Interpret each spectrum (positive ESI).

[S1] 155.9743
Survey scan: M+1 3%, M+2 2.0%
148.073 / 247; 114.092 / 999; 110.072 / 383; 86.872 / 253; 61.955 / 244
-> Formula: undetermined. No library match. Eluted at 9.2 min. Energy setting: 35.

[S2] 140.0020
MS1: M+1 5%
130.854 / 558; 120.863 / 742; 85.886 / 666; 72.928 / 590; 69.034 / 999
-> Likely inorganic or metal-containing ion. Eluted at 9.2 min. Energy setting: 35.

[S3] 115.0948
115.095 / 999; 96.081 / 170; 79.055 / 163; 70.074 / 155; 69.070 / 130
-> Precursor loses CH3NO to 70.074. [M+H]+ of C6H11NO; best candidate, uncertain: Caprolactam, OC1=NCCCCC1. What was isolated is the M+1 isotope of that ion. The spectrum may be mixed. Eluted at 9.2 min. Energy setting: 35.

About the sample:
Organism: Vibrio cholerae
Mass spectrometer: Thermo Fusion Orbitrap
Material: bacterial cells
Strain: N16961 background
Method: hilic pos
Sample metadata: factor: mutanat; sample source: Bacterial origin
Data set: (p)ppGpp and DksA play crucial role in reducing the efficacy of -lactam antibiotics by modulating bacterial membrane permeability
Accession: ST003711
